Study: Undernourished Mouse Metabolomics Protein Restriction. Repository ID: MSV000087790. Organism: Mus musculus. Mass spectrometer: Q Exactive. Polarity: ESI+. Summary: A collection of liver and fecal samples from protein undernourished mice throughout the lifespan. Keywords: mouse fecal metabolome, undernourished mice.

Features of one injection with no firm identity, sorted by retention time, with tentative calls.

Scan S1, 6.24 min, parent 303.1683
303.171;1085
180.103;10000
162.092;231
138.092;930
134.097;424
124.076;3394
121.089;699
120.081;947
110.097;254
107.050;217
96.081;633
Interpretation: By mass alone: 120.081 C8H10N+, 96.081 C6H10N+. Ranked ion formulas (unconfirmed): C12H23N4O5+, score 0.27.

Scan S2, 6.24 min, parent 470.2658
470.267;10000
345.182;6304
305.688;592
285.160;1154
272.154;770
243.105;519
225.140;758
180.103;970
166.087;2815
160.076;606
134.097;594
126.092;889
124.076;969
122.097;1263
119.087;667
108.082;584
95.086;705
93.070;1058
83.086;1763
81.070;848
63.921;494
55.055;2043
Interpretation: By mass alone: 134.097 C9H12N+, 122.097 C8H12N+, 119.087 C9H11+, 108.082 C7H10N+, 95.086 C7H11+, 93.070 C7H9+, 83.086 C6H11+, 81.070 C6H9+, 55.055 C4H7+.

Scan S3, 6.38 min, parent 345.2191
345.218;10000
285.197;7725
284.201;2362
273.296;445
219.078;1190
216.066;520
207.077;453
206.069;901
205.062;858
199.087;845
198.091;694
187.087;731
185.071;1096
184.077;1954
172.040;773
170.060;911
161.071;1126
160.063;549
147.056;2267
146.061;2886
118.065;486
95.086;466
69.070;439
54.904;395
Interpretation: Likely formula C20H28N2O3 ([M+H]+, ion C20H29N2O3+). Confidence 0.83.
Peaks:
69.070 C5H9+
95.086 C7H11+
118.065 C8H8N+
146.061 C9H8NO+
147.056 C8H7N2O+
161.071 C9H9N2O+
170.060 C11H8NO+
172.040 C10H6NO2+
184.077 C12H10NO+
185.071 C11H9N2O+
187.087 C11H11N2O+
198.091 C13H12NO+
199.087 C12H11N2O+
205.062 C10H9N2O3+
207.077 C10H11N2O3+
216.066 C12H10NO3+
219.078 C11H11N2O3+
284.201 C19H26NO+
285.197 C18H25N2O+
345.218 C20H29N2O3+ precursor

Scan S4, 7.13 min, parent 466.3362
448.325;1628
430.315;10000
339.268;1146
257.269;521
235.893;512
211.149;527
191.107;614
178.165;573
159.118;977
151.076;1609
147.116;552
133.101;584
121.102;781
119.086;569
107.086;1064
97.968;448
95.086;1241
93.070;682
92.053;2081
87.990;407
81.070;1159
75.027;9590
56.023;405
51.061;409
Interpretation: Tentatively CSCCNC(=O)CCC(C)C1CCC2C3CCC4CC(O)CCC4(C)C3CC(O)C12C or a related isomer (C27H47NO3S, [M+H]+). Likely class: Steroids and steroid derivatives. Confidence 0.52.
Possible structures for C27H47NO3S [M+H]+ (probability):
CSCCNC(=O)CCC(C)C1CCC2C3CCC4CC(O)CCC4(C)C3CC(O)C12C, p=43%
CSCCNC(=O)CCC(C)C1CCC2C3C(O)CC4CC(O)CCC4(C)C3CCC12C, p=19%
something else, p=38%
Peaks:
75.027 C3H7S+
81.070 C6H9+
92.053 C3H10NS+
93.070 C7H9+
95.086 C7H11+
107.086 C8H11+
119.086 C9H11+
121.102 C9H13+
133.101 C10H13+
147.116 C11H15+
151.076 C9H11O2+
159.118 C12H15+
191.107 C12H15O2+
211.149 C16H19+
339.268 C24H35O+
430.315 C27H44NOS+
448.325 C27H46NO2S+

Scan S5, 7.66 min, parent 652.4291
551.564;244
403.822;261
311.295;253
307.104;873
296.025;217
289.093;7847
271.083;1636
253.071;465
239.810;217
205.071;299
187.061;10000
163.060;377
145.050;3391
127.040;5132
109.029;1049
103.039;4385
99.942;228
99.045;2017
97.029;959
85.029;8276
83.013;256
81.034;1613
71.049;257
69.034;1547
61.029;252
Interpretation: Ion formula probably C32H62NO12+. Confidence 0.55.
Peaks:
69.034 C4H5O+
81.034 C5H5O+
85.029 C4H5O2+
97.029 C5H5O2+
99.045 C5H7O2+
103.039 C4H7O3+
109.029 C6H5O2+
127.040 C6H7O3+
145.050 C6H9O4+
187.061 C8H11O5+
253.071 C12H13O6+
271.083 C12H15O7+
289.093 C12H17O8+
307.104 C12H19O9+

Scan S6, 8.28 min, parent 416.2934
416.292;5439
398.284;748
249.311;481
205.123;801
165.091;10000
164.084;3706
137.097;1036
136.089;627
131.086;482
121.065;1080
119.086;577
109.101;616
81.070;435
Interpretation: By mass alone: 119.086 C9H11+, 109.101 C8H13+. Ranked ion formulas (unconfirmed): C22H43NO4P+, score 0.44; C24H38N3O3+, score 0.21.

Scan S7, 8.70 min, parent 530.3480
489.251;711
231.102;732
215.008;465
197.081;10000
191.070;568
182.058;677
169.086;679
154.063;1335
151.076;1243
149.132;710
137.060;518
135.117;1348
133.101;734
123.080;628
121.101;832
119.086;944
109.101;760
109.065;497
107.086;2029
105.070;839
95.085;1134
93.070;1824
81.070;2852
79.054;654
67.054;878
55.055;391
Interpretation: Ion formula probably C31H48NO6+. Confidence 0.70.
Peaks:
67.054 C5H7+
79.054 C6H7+
81.070 C6H9+
93.070 C7H9+
95.085 C7H11+
105.070 C8H9+
107.086 C8H11+
109.065 C7H9O+
109.101 C8H13+
119.086 C9H11+
121.101 C9H13+
123.080 C8H11O+
133.101 C10H13+
135.117 C10H15+
137.060 C8H9O2+
149.132 C11H17+
151.076 C9H11O2+
169.086 C9H13O3+
191.070 C11H11O3+
197.081 C10H13O4+
231.102 C14H15O3+

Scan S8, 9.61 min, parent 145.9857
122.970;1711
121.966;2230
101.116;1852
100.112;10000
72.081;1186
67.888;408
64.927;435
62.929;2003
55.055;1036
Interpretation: No annotation.
